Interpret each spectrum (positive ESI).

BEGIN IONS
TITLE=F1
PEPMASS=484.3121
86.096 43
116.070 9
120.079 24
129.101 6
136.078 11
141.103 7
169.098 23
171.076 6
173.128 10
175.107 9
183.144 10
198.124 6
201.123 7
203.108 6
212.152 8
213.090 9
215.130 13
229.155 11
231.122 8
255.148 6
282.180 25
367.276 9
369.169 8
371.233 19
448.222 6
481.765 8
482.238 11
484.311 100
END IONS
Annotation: C23H42N5O6+; most likely C23H41N5O6 as [M+H]+. No structure assigned. A better scan would help confirm this. Elutes at 2.7 min.
Assigned peaks: m/z 484.311 C23H42N5O6+ (precursor) | m/z 371.233 C22H31N2O3+ | m/z 282.180 C14H24N3O3+ | m/z 255.148 C16H19N2O+ | m/z 229.155 C11H21N2O3+ | m/z 215.130 C14H17NO+• | m/z 213.090 C12H11N3O+• | m/z 201.123 C9H17N2O3+ | m/z 198.124 C9H16N3O2+ | m/z 175.107 C7H15N2O3+ | m/z 173.128 C8H17N2O2+ | m/z 171.076 C7H11N2O3+ | m/z 169.098 C8H13N2O2+ | m/z 116.070 C5H10NO2+ | m/z 86.096 C5H12N+

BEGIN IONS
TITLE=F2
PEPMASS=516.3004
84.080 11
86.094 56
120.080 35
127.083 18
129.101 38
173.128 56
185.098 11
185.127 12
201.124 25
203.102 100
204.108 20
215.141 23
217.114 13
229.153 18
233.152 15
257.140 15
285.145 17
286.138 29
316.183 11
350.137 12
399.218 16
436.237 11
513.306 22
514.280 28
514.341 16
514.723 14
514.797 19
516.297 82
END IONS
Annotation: By mass alone: 120.080 C8H10N+. Formula: undetermined. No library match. Elutes at 2.7 min.

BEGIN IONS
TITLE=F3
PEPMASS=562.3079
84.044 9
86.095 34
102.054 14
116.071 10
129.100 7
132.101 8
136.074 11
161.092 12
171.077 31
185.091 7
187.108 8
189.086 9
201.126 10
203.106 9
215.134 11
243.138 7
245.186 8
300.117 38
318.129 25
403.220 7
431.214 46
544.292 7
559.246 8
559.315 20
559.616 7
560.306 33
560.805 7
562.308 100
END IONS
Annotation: Ion formula probably C24H44N5O10+. Elutes at 2.7 min.
Assigned peaks: m/z 562.308 C24H44N5O10+ (precursor) | m/z 431.214 C18H31N4O8+ | m/z 318.129 C12H20N3O7+ | m/z 245.186 C12H25N2O3+ | m/z 243.138 C16H19O2+ | m/z 203.106 C13H15O2+ | m/z 201.126 C12H15N3+• | m/z 189.086 C7H13N2O4+ | m/z 187.108 C8H15N2O3+ | m/z 185.091 C8H13N2O3+ | m/z 171.077 C7H11N2O3+ | m/z 161.092 C6H13N2O3+ | m/z 136.074 C6H8N4+• | m/z 116.071 C5H10NO2+ | m/z 102.054 C4H8NO2+ | m/z 84.044 C4H6NO+

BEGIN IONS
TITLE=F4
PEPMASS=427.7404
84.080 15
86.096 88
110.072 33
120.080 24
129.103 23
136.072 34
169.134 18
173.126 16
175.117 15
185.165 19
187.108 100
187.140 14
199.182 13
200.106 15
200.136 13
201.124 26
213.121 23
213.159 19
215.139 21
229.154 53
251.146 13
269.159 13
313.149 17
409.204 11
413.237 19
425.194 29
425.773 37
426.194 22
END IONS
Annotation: By mass alone: 169.134 C9H17N2O+, 129.103 C6H13N2O+, 120.080 C8H10N+. Formula: undetermined. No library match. Elutes at 2.7 min.

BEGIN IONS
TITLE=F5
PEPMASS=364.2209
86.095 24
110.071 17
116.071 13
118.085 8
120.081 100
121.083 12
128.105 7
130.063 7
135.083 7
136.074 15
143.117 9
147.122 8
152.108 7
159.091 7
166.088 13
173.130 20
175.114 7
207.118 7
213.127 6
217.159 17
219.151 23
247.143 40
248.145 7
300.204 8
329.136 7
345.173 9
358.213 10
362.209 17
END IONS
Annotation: C19H30N3O4+; most likely C19H29N3O4 as [M+H]+. No structure assigned. A better scan would help confirm this. Elutes at 2.7 min.
Ranked candidates for C19H29N3O4 [M+H]+: Phe-Val-Val, CC(C)C(NC(=O)C(NC(=O)C(N)Cc1ccccc1)C(C)C)C(=O)O (20%) | other (80%)
Assigned peaks: m/z 247.143 C14H19N2O2+ | m/z 217.159 C15H21O+ | m/z 213.127 C15H17O+ | m/z 159.091 C10H11N2+ | m/z 152.108 C9H14NO+ | m/z 143.117 C7H15N2O+ | m/z 120.081 C8H10N+ | m/z 116.071 C5H10NO2+ | m/z 110.071 C5H8N3+

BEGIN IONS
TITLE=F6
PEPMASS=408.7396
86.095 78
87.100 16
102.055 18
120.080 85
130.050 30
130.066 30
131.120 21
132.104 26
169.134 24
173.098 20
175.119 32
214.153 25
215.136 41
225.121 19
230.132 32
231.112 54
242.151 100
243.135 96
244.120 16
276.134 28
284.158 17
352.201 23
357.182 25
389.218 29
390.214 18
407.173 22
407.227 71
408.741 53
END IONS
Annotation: By mass alone: 169.134 C9H17N2O+, 130.050 C5H8NO3+, 102.055 C4H8NO2+. Formula: undetermined. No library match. Elutes at 2.8 min.

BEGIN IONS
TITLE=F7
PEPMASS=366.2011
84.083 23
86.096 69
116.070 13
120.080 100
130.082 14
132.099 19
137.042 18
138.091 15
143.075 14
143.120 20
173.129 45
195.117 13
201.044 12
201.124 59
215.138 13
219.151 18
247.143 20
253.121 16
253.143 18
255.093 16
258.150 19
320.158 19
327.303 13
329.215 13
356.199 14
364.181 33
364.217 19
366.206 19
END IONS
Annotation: Ion formula probably C18H28N3O5+. Elutes at 2.8 min.

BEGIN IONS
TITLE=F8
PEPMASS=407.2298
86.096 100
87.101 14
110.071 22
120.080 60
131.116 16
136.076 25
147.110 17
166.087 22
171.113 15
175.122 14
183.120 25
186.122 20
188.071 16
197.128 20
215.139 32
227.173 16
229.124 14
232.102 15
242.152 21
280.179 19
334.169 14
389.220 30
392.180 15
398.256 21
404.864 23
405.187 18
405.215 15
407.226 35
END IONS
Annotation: Neutral losses: H2O to 389.220. By mass alone: 166.087 C9H12NO2+, 136.076 C8H10NO+, 110.071 C5H8N3+, 86.096 C5H12N+. Formula: undetermined. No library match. Elutes at 2.8 min.

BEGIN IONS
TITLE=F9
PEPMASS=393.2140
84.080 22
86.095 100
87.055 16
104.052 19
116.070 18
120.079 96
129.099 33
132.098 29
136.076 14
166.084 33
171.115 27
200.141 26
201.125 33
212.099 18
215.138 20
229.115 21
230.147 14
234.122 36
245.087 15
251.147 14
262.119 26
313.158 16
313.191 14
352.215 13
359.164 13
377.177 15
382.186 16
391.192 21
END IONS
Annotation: By mass alone: 136.076 C8H10NO+, 87.055 C3H7N2O+, 84.080 C5H10N+. Formula: undetermined. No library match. Elutes at 2.8 min.

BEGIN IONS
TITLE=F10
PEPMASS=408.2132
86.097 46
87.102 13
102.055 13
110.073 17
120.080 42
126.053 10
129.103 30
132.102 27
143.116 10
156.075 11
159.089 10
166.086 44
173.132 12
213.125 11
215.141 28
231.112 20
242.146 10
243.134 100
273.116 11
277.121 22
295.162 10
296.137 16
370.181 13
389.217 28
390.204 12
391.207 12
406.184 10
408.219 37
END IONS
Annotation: Ion formula probably C20H30N3O6+. Elutes at 2.8 min.
Ranked candidates for C20H29N3O6 [M+H]+: Glu-Ile-Phe, CCC(C)C(NC(=O)C(N)CCC(=O)O)C(=O)NC(Cc1ccccc1)C(=O)O (10%) | Ile-Glu-Phe, CCC(C)C(N)C(=O)NC(CCC(=O)O)C(=O)NC(Cc1ccccc1)C(=O)O (9%) | CCC(C)C(NC(=O)CCC(N)C(=O)O)C(=O)NC(Cc1ccccc1)C(=O)O (3%) | other (78%)
Assigned peaks: m/z 296.137 C14H20N2O5+• | m/z 277.121 C17H15N3O+• | m/z 273.116 C19H15NO+• | m/z 243.134 C11H19N2O4+ | m/z 231.112 C13H15N2O2+ | m/z 215.141 C13H17N3+• | m/z 213.125 C13H15N3+• | m/z 173.132 C13H17+ | m/z 166.086 C9H12NO2+ | m/z 132.102 C6H14NO2+ | m/z 129.103 C6H13N2O+ | m/z 120.080 C8H10N+ | m/z 102.055 C4H8NO2+ | m/z 86.097 C5H12N+

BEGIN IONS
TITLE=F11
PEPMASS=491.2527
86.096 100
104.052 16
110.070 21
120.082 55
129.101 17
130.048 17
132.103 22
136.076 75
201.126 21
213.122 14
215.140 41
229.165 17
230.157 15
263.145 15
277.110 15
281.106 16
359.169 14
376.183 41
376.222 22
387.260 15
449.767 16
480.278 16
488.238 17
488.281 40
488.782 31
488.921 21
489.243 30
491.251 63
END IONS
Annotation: By mass alone: 136.076 C8H10NO+. Formula: undetermined. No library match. Elutes at 2.8 min.

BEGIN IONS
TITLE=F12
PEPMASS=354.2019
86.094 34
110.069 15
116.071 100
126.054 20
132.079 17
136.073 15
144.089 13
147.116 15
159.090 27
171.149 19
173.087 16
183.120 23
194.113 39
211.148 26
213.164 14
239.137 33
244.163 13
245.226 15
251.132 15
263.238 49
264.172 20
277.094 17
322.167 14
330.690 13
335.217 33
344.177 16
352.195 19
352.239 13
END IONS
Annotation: Ion formula probably C17H28N3O5+. Elutes at 2.8 min.

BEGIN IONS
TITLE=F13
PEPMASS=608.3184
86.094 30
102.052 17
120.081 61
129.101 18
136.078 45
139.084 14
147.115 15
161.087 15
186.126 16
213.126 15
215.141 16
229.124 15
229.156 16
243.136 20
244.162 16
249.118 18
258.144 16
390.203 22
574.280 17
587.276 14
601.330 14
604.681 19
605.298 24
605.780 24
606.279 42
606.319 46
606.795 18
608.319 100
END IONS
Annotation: By mass alone: 120.081 C8H10N+. Formula: undetermined. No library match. Elutes at 2.8 min.

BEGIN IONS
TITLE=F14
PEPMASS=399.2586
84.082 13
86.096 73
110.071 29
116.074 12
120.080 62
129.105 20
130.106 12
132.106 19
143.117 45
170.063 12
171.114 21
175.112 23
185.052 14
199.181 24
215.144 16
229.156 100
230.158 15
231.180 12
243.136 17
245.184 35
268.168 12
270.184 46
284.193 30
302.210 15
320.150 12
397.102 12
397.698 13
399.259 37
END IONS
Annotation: Ion formula C19H35N4O5+; adduct and structure open. A better scan would help confirm this. Elutes at 2.9 min.

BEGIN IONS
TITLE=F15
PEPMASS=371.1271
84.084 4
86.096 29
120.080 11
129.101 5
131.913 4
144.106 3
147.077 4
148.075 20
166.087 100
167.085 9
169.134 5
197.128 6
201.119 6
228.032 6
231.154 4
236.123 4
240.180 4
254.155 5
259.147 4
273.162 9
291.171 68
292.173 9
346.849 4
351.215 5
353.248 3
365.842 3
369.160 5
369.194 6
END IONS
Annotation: Neutral losses: SO3 to 291.171. By mass alone: 169.134 C9H17N2O+, 166.087 C9H12NO2+, 86.096 C5H12N+. Formula: undetermined. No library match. Elutes at 2.9 min.

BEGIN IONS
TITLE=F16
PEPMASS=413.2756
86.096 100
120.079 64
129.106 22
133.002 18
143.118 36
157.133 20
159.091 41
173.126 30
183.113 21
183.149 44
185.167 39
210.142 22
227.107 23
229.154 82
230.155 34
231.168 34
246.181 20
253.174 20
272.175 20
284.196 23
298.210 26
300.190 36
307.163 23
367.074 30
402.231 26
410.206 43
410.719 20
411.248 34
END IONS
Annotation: By mass alone: 143.118 C7H15N2O+, 86.096 C5H12N+. Formula: undetermined. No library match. Elutes at 2.9 min.

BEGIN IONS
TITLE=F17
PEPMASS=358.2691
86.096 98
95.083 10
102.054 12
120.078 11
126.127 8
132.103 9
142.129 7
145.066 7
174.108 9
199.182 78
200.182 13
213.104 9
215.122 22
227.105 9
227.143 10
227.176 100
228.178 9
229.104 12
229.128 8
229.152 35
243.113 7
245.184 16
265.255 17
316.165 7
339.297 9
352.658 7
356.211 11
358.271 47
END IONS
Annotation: Ion formula probably C18H36N3O4+. Elutes at 3.0 min.
Ranked candidates for C18H35N3O4 [M+H]+: Leu-leu-leu, CC(C)CC(N)C(=O)NC(CC(C)C)C(=O)NC(CC(C)C)C(=O)O (15%) | Ile-Ile-Ile, CCC(C)C(N)C(=O)NC(C(=O)NC(C(=O)O)C(C)CC)C(C)CC (8%) | Leu-Ile-Ile, CCC(C)C(NC(=O)C(NC(=O)C(N)CC(C)C)C(C)CC)C(=O)O (6%) | Leu-Leu-Ile, CCC(C)C(NC(=O)C(CC(C)C)NC(=O)C(N)CC(C)C)C(=O)O (5%) | Ile-Ile-Leu, CCC(C)C(N)C(=O)NC(C(=O)NC(CC(C)C)C(=O)O)C(C)CC (4%) | other (62%)
Assigned peaks: m/z 358.271 C18H36N3O4+ (precursor) | m/z 227.176 C12H23N2O2+ | m/z 126.127 C8H16N+ | m/z 102.054 C4H8NO2+ | m/z 86.096 C5H12N+

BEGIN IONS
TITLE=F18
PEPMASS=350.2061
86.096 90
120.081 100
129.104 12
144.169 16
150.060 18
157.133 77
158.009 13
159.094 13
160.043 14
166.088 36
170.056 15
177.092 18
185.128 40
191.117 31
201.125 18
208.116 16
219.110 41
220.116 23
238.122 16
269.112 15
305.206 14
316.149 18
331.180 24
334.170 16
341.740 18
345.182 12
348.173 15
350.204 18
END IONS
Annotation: Ion formula C18H28N3O4+; adduct and structure open. A better scan would help confirm this. Elutes at 3.0 min.

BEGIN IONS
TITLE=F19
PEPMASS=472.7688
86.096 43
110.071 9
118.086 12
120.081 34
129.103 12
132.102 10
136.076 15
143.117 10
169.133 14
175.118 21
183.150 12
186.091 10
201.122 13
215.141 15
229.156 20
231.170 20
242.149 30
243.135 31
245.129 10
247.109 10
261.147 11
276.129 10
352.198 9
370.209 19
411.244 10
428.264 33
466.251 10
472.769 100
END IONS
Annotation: By mass alone: 136.076 C8H10NO+, 132.102 C6H14NO2+, 129.103 C6H13N2O+, 120.081 C8H10N+, 118.086 C5H12NO2+, 110.071 C5H8N3+, 86.096 C5H12N+. Formula: undetermined. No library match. Elutes at 3.0 min.

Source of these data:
Species: Mus musculus
Acquired on: maXis
Sample metadata: antibiotics: none; extract: ethanol-water (9:1); strain: C57Bl/6; method: reverse phase C18, ESI positive, maXis Impact HD; material: feces; health: HCC; time: 11 months; treatment: high-fat diet
Project: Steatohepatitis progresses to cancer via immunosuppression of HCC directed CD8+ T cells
